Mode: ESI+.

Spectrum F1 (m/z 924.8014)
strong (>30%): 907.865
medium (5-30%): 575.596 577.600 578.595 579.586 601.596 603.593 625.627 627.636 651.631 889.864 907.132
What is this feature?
Ion formula probably C59H106NO6+. Some main peaks are unassigned, so the spectrum may be mixed. Elutes at 27.5 min.

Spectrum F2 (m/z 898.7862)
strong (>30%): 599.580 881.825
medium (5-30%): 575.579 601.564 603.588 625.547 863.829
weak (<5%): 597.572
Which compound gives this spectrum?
Ion formula probably C57H104NO6+. Some main peaks are unassigned, so the spectrum may be mixed. Elutes at 27.5 min.

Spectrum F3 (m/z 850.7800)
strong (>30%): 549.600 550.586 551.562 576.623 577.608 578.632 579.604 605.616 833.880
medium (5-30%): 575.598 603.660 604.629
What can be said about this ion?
Ion formula probably C53H102NO6+. What was isolated is the M+2 isotope of that ion. Elutes at 27.7 min.

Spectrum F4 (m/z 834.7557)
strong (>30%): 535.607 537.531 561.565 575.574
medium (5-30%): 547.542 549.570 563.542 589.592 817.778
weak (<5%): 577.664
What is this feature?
Ion formula probably C52H100NO6+. Elutes at 27.5 min.

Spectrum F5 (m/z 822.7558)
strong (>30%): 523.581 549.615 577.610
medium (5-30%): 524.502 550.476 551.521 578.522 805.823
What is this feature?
Ion formula C51H100NO6+; adduct and structure open. This scan alone may not settle the call. Elutes at 27.6 min.

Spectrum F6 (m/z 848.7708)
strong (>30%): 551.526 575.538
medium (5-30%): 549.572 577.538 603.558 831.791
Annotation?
Ion formula probably C53H102NO6+. Elutes at 27.8 min.

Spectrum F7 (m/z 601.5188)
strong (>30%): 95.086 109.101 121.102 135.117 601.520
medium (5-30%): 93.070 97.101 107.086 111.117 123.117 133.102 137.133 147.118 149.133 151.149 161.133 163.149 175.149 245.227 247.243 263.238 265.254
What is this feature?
C39H69O4+; most likely C39H70O5 as [M+H-H2O]+. No structure assigned. Confidence 0.84. Elutes at 27.3 min.
Annotated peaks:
  93.070 C7H9+
  95.086 C7H11+
  97.101 C7H13+
  107.086 C8H11+
  109.101 C8H13+
  111.117 C8H15+
  121.102 C9H13+
  123.117 C9H15+
  133.102 C10H13+
  135.117 C10H15+
  137.133 C10H17+
  147.118 C11H15+
  149.133 C11H17+
  151.149 C11H19+
  161.133 C12H17+
  163.149 C12H19+
  175.149 C13H19+
  245.227 C18H29+
  247.243 C18H31+
  263.238 C18H31O+
  265.254 C18H33O+
  601.520 C39H69O4+ (precursor)

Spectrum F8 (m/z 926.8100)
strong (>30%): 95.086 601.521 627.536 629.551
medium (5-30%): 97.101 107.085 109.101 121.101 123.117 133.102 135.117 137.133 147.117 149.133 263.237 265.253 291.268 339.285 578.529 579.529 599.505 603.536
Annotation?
Ion formula probably C59H106NO6+. Elutes at 27.8 min.

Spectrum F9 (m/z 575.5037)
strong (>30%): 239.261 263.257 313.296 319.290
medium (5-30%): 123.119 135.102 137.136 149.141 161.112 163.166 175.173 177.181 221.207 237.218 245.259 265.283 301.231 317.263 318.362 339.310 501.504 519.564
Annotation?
Ion formula C37H67O4+; adduct and structure open. This scan alone may not settle the call. Elutes at 27.4 min.

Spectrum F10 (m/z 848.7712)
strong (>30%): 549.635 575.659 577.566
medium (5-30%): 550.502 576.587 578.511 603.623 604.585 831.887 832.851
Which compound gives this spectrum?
Ion formula probably C53H102NO6+. Elutes at 27.6 min.

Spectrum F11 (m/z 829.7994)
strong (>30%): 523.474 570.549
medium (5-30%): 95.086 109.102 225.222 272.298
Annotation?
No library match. No formula scored well. Fragments with one fitting formula: 109.102 C8H13+, 95.086 C7H11+. Elutes at 27.6 min.

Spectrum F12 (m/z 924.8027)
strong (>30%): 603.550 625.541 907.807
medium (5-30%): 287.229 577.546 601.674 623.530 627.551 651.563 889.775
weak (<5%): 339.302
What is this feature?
Ion formula probably C59H106NO6+. Elutes at 27.6 min.
Annotated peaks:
  603.550 C43H71O+
  625.541 C38H73O6+
  651.563 C43H73NO3+•

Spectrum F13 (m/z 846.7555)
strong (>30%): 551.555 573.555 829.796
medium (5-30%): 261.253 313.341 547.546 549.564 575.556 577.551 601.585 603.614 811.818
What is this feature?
Ion formula C53H100NO6+; adduct and structure open. This scan alone may not settle the call. Elutes at 27.5 min.

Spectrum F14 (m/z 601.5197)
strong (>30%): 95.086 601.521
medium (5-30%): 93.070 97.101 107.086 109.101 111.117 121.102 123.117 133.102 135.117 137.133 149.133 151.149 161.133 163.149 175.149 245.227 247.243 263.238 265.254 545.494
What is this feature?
Ion formula probably C39H69O4+. Confidence 0.85. Elutes at 27.7 min.
Annotated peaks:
  93.070 C7H9+
  95.086 C7H11+
  97.101 C7H13+
  107.086 C8H11+
  109.101 C8H13+
  111.117 C8H15+
  121.102 C9H13+
  123.117 C9H15+
  133.102 C10H13+
  135.117 C10H15+
  137.133 C10H17+
  149.133 C11H17+
  151.149 C11H19+
  161.133 C12H17+
  163.149 C12H19+
  175.149 C13H19+
  245.227 C18H29+
  247.243 C18H31+
  263.238 C18H31O+
  265.254 C18H33O+
  545.494 C36H65O3+
  601.521 C39H69O4+ (precursor)

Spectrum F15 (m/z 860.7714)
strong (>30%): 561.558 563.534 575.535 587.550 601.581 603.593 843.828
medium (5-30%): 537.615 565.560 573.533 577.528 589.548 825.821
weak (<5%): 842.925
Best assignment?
Ion formula probably C54H102NO6+. Elutes at 27.6 min.

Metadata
MS platform: LTQ Velos ETD
Method: LC-MS/MS lipidomics, positive mode
Run type: pooled QC
Dataset: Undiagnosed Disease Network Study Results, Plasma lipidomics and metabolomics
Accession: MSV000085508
